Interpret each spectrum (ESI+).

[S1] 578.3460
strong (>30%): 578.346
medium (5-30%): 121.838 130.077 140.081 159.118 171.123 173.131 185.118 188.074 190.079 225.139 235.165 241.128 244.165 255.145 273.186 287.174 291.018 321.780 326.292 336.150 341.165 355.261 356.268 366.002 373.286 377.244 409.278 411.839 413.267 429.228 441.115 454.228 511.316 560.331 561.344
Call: Ion formula probably C33H49NNaO6+. This ion alone may not settle the call. (p = 0.79). Elutes at 7.9 min.
Fragment ions: m/z 159.118 C12H15+; m/z 185.118 C10H17O3+; m/z 235.165 C13H24NaO2+; m/z 244.165 C14H23NNaO+; m/z 273.186 C18H25O2+; m/z 560.331 C33H47NNaO5+; m/z 578.346 C33H49NNaO6+ (precursor)

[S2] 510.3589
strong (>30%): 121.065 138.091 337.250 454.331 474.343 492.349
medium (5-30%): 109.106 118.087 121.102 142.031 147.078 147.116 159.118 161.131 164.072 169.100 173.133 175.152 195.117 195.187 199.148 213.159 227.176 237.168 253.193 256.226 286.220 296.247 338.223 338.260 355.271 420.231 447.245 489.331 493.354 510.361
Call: Ion formula probably C32H48NO4+. Class: Steroids and steroid derivatives. (p = 0.88). Elutes at 7.9 min.
Fragment ions: m/z 118.087 C5H12NO2+; m/z 121.065 C8H9O+; m/z 121.102 C9H13+; m/z 138.091 C8H12NO+; m/z 147.116 C11H15+; m/z 159.118 C12H15+; m/z 161.131 C12H17+; m/z 169.100 C13H13+; m/z 173.133 C13H17+; m/z 195.117 C15H15+; m/z 199.148 C15H19+; m/z 253.193 C19H25+; m/z 256.226 C15H30NO2+; m/z 337.250 C24H33O+; m/z 454.331 C29H44NO3+; m/z 492.349 C32H46NO3+; m/z 510.361 C32H48NO4+ (precursor)

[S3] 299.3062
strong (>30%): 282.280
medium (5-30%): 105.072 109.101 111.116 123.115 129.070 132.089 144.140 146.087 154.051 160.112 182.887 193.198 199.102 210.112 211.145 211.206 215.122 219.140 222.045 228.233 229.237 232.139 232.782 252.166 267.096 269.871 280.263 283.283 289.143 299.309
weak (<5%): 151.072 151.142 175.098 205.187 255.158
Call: Likely formula C18H38N2O ([M+H]+, ion C18H39N2O+). (p = 0.76). Elutes at 7.9 min.
Chance of each structure for C18H38N2O [M+H]+: N-(4-aminobutyl)tetradecanamide, CCCCCCCCCCCCCC(=O)NCCCCN (14%); CCCCCCCCCCCCCCC(=O)NCCCN (in silico) (4%); CCCCCCCCCCCCC(=O)NCCCCCN (in silico) (3%); something else (79%)
Fragment ions: m/z 109.101 C8H13+; m/z 111.116 C8H15+; m/z 123.115 C9H15+; m/z 211.206 C14H27O+; m/z 228.233 C14H30NO+; m/z 282.280 C18H36NO+

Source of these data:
Organisms in the study include: Homo sapiens, Rattus norvegicus
Acquired on: maXis
Preparation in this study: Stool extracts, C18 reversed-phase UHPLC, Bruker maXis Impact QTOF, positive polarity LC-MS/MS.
Material: stool
Method: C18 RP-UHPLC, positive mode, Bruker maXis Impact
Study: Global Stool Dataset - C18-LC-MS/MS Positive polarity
